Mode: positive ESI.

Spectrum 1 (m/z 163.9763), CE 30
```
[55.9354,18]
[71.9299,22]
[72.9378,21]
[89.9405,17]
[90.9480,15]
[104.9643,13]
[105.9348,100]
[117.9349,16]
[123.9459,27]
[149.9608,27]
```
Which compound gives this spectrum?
Reads as inorganic or metal-containing ion. Estimated probability 0.80. Retention 29.3 min.

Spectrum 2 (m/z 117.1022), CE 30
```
[55.0551,6] "C4H7+ (loss of CH6N2O)"
[56.0502,12] "C3H6N+ (loss of C2H7NO)"
[70.0661,50] "C4H8N+ (loss of CH5NO)"
[71.0691,6]
[72.0451,100] "C3H6NO+ (loss of C2H7N)"
[84.0453,28]
[84.9604,56]
[88.0763,39] "C4H10NO+ (loss of CH3N)"
[89.0795,7]
[117.1025,8] "C5H13N2O+ (precursor)"
```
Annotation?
Likely formula C5H12N2O ([M+H]+, ion C5H13N2O+). Estimated probability 0.90. The spectrum may be mixed. Retention 29.4 min.
Ranked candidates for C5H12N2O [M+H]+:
- 56% Tetramethylurea, CN(C)C(=O)N(C)C
- 44% not listed

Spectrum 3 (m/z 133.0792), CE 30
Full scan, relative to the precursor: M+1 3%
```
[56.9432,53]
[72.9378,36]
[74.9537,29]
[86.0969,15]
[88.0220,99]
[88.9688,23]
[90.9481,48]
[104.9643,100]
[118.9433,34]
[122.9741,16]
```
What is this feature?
Ion formula probably C5H13N2S+. Much of the strong signal is not assigned to this ion. Retention 29.4 min.

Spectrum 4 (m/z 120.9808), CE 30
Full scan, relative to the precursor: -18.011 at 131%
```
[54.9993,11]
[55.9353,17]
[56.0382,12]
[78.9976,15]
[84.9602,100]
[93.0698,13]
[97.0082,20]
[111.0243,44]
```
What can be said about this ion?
Probably not a sample metabolite as such: calcium adduct ion, CaC2H4NONa+. This scan alone may not settle the call. Estimated probability 0.72. Retention 29.4 min.

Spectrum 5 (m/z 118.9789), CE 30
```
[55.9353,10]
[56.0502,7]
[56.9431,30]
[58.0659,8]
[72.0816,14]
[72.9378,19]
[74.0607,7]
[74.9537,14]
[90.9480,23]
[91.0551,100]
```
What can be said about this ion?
Reads as inorganic or metal-containing ion. Estimated probability 0.80. The spectrum may be mixed. Retention 29.4 min.

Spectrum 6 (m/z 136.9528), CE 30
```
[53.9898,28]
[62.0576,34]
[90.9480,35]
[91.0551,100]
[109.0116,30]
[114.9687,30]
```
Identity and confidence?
Probably not a sample metabolite as such: iron adduct ion, FeCH5O4+. This scan alone may not settle the call. Estimated probability 0.93. Retention 29.4 min.

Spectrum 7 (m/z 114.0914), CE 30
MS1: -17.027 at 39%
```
[68.0503,11] "C4H6N+ (loss of C2H6O)"
[69.0706,13] "C5H9+ (loss of CH3NO)"
[70.0294,8] "C3H4NO+ (loss of C3H8)"
[72.9378,16]
[79.0549,8] "C6H7+ (loss of H2O + NH3)"
[82.0296,14]
[86.0605,9] "C4H8NO+ (loss of C2H4)"
[90.9480,10]
[96.0806,5] "C6H10N+ (loss of H2O)"
[114.0921,100] "C6H12NO+ (precursor)"
```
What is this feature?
The ion is C6H12NO+. Estimated probability 1.00. Retention 29.4 min.

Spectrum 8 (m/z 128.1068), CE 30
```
[55.0551,33] "C4H7+ (loss of C3H7NO)"
[57.0455,43]
[82.0656,100] "C5H8N+ (loss of C2H6O)"
[83.0861,98] "C6H11+ (loss of CH3NO)"
[100.0759,53] "C5H10NO+ (loss of C2H4)"
[104.0815,33]
```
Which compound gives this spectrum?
Likely formula C7H13NO ([M+H]+, ion C7H14NO+). Estimated probability 0.87. Retention 29.4 min.
Ranked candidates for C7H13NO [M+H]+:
- 25% N-Cyclohexylformamide, O=CNC1CCCCC1
- 4% Cyclohexanecarboxamide, NC(=O)C1CCCCC1
- 71% not listed

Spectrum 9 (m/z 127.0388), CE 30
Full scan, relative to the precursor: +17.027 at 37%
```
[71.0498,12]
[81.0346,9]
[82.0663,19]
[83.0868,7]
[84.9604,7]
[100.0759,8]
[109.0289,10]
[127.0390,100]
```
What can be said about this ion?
Ion formula probably C6H7O3+. Retention 29.4 min.

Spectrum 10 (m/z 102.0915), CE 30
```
[55.0551,9] "C4H7+ (loss of CH5NO)"
[56.0502,13] "C3H6N+ (loss of C2H6O)"
[57.0708,13] "C4H9+ (loss of CH3NO)"
[58.0660,43] "C3H8N+ (loss of C2H4O)"
[60.0451,27] "C2H6NO+ (loss of C3H6)"
[72.0451,16] "C3H6NO+ (loss of C2H6)"
[74.0971,65] "C4H12N+ (loss of CO)"
[84.0446,16]
[84.9605,100]
[87.0682,27]
```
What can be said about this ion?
Ion formula probably C5H12NO+. Estimated probability 0.84. Retention 29.5 min.

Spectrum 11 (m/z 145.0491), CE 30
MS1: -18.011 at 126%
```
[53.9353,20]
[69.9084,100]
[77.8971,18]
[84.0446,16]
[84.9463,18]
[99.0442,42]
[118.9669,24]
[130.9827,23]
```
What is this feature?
The ion is C6H9O4+. May be an in-source fragment. Much of the strong signal is not assigned to this ion. Retention 29.5 min.

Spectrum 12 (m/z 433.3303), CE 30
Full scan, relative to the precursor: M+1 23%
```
[57.0709,58] "C4H9+"
[71.0863,100] "C5H11+"
[85.1017,69] "C6H13+"
[99.1172,5] "C7H15+"
[103.0559,5]
[149.0231,72] "C8H5O3+"
[150.0271,8]
[285.2541,5]
[337.3184,5]
```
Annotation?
Likely formula C27H44O4 ([M+H]+, ion C27H45O4+). Class: Benzene and substituted derivatives. Estimated probability 0.92. Retention 29.5 min.
Ranked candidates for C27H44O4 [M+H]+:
- 14% CC(C)CCCCCCCOC(=O)c1ccccc1C(=O)OCCCCCCC(C)C
- 9% 2-O-decyl 1-O-nonyl benzene-1,2-dicarboxylate, CCCCCCCCCCOC(=O)c1ccccc1C(=O)OCCCCCCCCC
- 77% not listed

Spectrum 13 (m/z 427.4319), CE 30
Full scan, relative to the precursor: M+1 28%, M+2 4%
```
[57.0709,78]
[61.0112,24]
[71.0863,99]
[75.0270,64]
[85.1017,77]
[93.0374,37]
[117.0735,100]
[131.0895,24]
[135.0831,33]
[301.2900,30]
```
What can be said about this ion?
Fragments with one fitting formula: 85.1017 C6H13+, 71.0863 C5H11+. No confident formula. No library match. Retention 29.5 min.

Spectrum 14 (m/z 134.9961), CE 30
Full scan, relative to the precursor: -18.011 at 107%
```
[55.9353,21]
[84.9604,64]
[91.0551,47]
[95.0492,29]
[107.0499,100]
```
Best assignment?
No confident formula. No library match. Retention 29.5 min.

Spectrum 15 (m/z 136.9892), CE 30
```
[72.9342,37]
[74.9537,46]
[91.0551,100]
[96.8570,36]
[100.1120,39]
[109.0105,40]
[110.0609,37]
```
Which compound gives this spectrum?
Reads as inorganic or metal-containing ion. This scan alone may not settle the call. Estimated probability 0.78. Retention 29.5 min.

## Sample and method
Sample origin: Homo sapiens
Instrument: Agilent 6545 QTOF
Preparation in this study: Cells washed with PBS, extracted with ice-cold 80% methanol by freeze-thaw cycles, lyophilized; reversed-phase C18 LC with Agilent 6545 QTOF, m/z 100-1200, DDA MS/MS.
Genotype: KDM2B knockdown (shKDM2B)
Strain: MDA-MB-231
Material: breast cancer cells
Extract: 80% methanol
Sample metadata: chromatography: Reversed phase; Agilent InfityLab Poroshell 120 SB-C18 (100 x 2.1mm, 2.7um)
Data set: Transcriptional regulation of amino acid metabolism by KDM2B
